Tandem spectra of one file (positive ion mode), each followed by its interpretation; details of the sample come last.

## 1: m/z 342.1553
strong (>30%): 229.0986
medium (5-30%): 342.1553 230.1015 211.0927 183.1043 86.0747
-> No annotation. Elutes at 147 s.

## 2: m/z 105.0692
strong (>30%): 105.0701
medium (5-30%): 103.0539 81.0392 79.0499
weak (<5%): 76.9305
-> Tentative composition C8H9+. Elutes at 389 s.

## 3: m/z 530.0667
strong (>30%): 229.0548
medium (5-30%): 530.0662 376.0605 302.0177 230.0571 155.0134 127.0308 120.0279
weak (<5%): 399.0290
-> Formula candidates: C13H26NO17P2+ (100% of fragment height). Elutes at 163 s.

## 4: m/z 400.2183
strong (>30%): 270.1085 [C11H16N3O5+ (C6H14N2O lost)] 201.0849 187.1066 [C8H15N2O3+] 173.0911 [C7H13N2O3+] 86.0951 [C5H12N+]
medium (5-30%): 271.1093 199.0689 185.1641 [C10H21N2O+] 155.1138 102.0525
-> Ion C17H30N5O6+, likely [M+H]+ of C17H29N5O6; structure open. Elutes at 92 s.

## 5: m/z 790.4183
strong (>30%): 790.4166 [C41H56N7O9+ precursor] 229.1560
medium (5-30%): 383.2326 286.1785 261.1246 233.1306 [C18H17+] 217.1330 [C13H17N2O+] 155.0816 [C7H11N2O2+] 136.0766 [C8H10NO+] 120.0810 [C8H10N+]
-> Likely CCC(C)C(NC(=O)C1CCCN1C(=O)CNC(=O)C1CCCN1C(=O)C(Cc1ccccc1)NC(=O)C1CCCN1C(=O)C(N)Cc1ccc(O)cc1)C(=O)O or a close isomer (C41H55N7O9, [M+H]+). Elutes at 167 s.
Ranked candidates for C41H55N7O9 [M+H]+: 0.74 CCC(C)C(NC(=O)C1CCCN1C(=O)CNC(=O)C1CCCN1C(=O)C(Cc1ccccc1)NC(=O)C1CCCN1C(=O)C(N)Cc1ccc(O)cc1)C(=O)O; 0.26 none of these

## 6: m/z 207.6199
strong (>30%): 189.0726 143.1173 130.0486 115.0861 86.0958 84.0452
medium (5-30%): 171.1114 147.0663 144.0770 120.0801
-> No confident match or formula. Elutes at 63 s.

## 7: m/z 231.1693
strong (>30%): 86.0956 [C5H12N+ (C6H11NO3 lost)]
medium (5-30%): 231.1720 [C11H23N2O3+ precursor] 185.1632 [C10H21N2O+ (CH2O2 lost)] 171.0982 110.0741
-> Ion C11H23N2O3+, likely [M+H]+ of C11H22N2O3; structure open. Class: Carboxylic acids and derivatives. Elutes at 38 s.

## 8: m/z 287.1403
strong (>30%): 214.1148 186.1217 116.0614
medium (5-30%): 215.1188 169.0958 [C8H13N2O2+ (C8H6O lost)] 155.0683 [C8H11O3+ (C8H8N2 lost)] 142.0872 [C7H12NO2+ (C9H7NO lost)] 127.0769 120.0708 112.0779
-> Tentative composition C16H19N2O3+. Another ion of the same compound would help confirm this. Elutes at 140 s.

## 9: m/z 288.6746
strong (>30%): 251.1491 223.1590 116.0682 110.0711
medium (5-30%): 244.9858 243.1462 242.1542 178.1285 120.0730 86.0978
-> Low-mass fragments fit 86.0978 C5H12N+. Often a marker: 86.0978 (leucine or isoleucine immonium); isomers are possible. Elutes at 225 s.

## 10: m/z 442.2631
strong (>30%): 442.2666 [C20H36N5O6+ precursor] 329.1817 244.1274 [C10H18N3O4+ (C10H18N2O2 lost)]
medium (5-30%): 360.6881 230.1113 211.1428 [C11H19N2O2+] 197.1271 [C10H17N2O2+] 169.1305 147.0749 86.0955 [C5H12N+]
-> Ion C20H36N5O6+, likely [M+H]+ of C20H35N5O6; structure open. Elutes at 64 s.

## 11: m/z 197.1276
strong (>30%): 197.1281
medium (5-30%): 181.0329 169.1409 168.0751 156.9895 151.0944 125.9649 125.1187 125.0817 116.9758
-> Tentative composition C10H17N2O2+. This scan alone may not settle the call. Elutes at 367 s.

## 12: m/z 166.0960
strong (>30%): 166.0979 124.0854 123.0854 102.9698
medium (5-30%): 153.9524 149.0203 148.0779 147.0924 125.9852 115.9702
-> Tentative composition C8H12N3O+. This scan alone may not settle the call. Elutes at 681 s.

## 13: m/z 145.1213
strong (>30%): 145.1209 [C8H17O2+ precursor] 103.0745 [C5H11O2+ (C3H6 lost)] 89.0594
medium (5-30%): 122.0250 118.0373 117.9594 101.0594 [C5H9O2+ (C3H8 lost)] 99.0417 97.0671 84.9611
-> Ion C8H17O2+, likely [M+H]+ of C8H16O2; structure open. This scan alone may not settle the call. Elutes at 213 s.
Ranked candidates for C8H16O2 [M+H]+: 0.35 octanoate, CCCCCCCC(=O)O; 0.24 Methyl heptanoate, CCCCCCC(=O)OC; 0.41 none of these

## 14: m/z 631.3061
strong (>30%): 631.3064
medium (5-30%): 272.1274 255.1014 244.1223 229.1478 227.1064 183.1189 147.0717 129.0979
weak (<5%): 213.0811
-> Formula candidates: C33H47N2O8S+ (90% of fragment height). Elutes at 138 s.

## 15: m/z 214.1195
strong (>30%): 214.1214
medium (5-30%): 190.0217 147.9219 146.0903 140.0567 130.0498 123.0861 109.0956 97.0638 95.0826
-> Tentative composition C12H17NNaO+. Another ion of the same compound would help confirm this. Elutes at 184 s.

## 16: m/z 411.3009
strong (>30%): 206.1542 [C13H20NO+]
medium (5-30%): 387.2057 386.2071 215.0788 [C12H11N2O2+ (C14H28 lost)] 207.1543 182.1168 [C10H16NO2+] 170.0577 169.0744 [C11H9N2+] 122.0942 105.0689 [C8H9+]
-> Ion C26H39N2O2+, likely [2M+H]+ of C13H19NO; structure open. Class: Fatty Acyls. Another ion of the same compound would help confirm this. Elutes at 198 s.

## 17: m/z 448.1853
strong (>30%): 448.1889 [C25H26N3O5+ precursor] 235.1441 [C13H19N2O2+] 216.1032 [C13H14NO2+] 170.0975 [C12H12N+] 169.0776
medium (5-30%): 420.1878 [C24H26N3O4+ (CO lost)] 299.1281 [C18H19O4+ (C7H7N3O lost)] 130.0628 120.0800 [C8H10N+] 86.0963 [C5H12N+]
-> Tentative composition C25H26N3O5+. This scan alone may not settle the call. Elutes at 203 s.

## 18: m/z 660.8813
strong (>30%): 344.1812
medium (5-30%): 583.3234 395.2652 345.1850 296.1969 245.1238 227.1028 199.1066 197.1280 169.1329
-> Unassigned. Elutes at 174 s.

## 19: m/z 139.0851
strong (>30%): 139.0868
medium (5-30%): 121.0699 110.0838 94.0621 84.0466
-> Tentative composition C7H11N2O+. This scan alone may not settle the call. Elutes at 206 s.

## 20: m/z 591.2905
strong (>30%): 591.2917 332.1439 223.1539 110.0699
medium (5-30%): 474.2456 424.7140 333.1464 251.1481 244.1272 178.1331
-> No confident match or formula. Elutes at 64 s.

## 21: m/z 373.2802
strong (>30%): 373.2820 [C18H37N4O4+ precursor] 136.0751 [C8H10NO+] 129.1013 [C6H13N2O+] 86.0954 [C5H12N+] 84.0801 [C5H10N+]
medium (5-30%): 254.1509 242.1846 [C12H24N3O2+ (C6H13NO2 lost)] 127.0868 [C6H11N2O+] 121.0630 110.0694 [C5H8N3+]
-> Tentative composition C18H37N4O4+. Elutes at 100 s.
Ranked candidates for C18H36N4O4 [M+H]+: 0.19 Lys-Ile-Leu, CCC(C)C(NC(=O)C(N)CCCCN)C(=O)NC(CC(C)C)C(=O)O; 0.14 Lys-Leu-Leu, CC(C)CC(NC(=O)C(CC(C)C)NC(=O)C(N)CCCCN)C(=O)O; 0.05 Lys-Ile-Ile, CCC(C)C(NC(=O)C(NC(=O)C(N)CCCCN)C(C)CC)C(=O)O; 0.05 Ile-Lys-Ile, CCC(C)C(N)C(=O)NC(CCCCN)C(=O)NC(C(=O)O)C(C)CC; 0.03 CCCCC(NC(=O)C(N)CCCCN)C(=O)NC(CC(C)C)C(=O)O; 0.54 none of these

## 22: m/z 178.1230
strong (>30%): 178.1233 [C11H16NO+ precursor] 122.0965 [C8H12N+ (*NCCc1ccccc1)] 105.0696 [C8H9+ (*CCc1ccccc1)]
weak (<5%): 106.0728
-> Likely N-Phenethylpropionamide, CCC(=O)NCCc1ccccc1 (C11H15NO, [M+H]+). Class: Benzene and substituted derivatives. Elutes at 172 s.
Ranked candidates for C11H15NO [M+H]+: 0.76 N-Phenethylpropionamide, CCC(=O)NCCc1ccccc1; 0.24 none of these

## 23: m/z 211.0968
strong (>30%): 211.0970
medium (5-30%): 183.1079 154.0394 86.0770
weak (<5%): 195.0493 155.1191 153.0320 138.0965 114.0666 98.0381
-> No confident match or formula. Elutes at 146 s.

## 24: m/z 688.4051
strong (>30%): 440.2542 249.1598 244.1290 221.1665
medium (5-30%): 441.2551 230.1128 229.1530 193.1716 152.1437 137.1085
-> Low-mass fragments fit 152.1437 C10H18N+, 137.1085 C8H13N2+. Elutes at 194 s.

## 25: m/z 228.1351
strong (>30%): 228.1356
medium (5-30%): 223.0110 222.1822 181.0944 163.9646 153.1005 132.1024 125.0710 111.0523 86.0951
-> Ion formula C13H19NNaO+; adduct and structure open. Another ion of the same compound would help confirm this. Elutes at 196 s.

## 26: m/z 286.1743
strong (>30%): 143.1171 [C7H15N2O+ (C6H9NO3 lost)] 120.0794 [C8H10N+ (C5H14N2O4 lost)] 116.0679 86.0952 [C5H12N+]
medium (5-30%): 272.1436 257.0813 245.1228 171.1085 110.0683 84.0436 [C4H6NO+]
-> Tentative composition C13H24N3O4+. Class: Carboxylic acids and derivatives. Elutes at 115 s.
Ranked candidates for C13H23N3O4 [M+H]+: 0.20 CC(C)CC(N)C(=O)NCC(=O)N1CCCC1C(=O)O; 0.09 Gly-Leu-Pro, CC(C)CC(NC(=O)CN)C(=O)N1CCCC1C(=O)O; 0.08 Gly-Ile-Pro, CCC(C)C(NC(=O)CN)C(=O)N1CCCC1C(=O)O; 0.07 Ile-Gly-Pro, CCC(C)C(N)C(=O)NCC(=O)N1CCCC1C(=O)O; 0.04 Ala-Val-Pro, CC(N)C(=O)NC(C(=O)N1CCCC1C(=O)O)C(C)C; 0.52 none of these

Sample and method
Species named by the depositors: Escherichia coli
Instrument: maXis 4G
Medium: tryptic soy broth
Extract: solid-phase extraction, methanol eluate
Material: culture supernatant
Dataset: AMG Bloom Attack
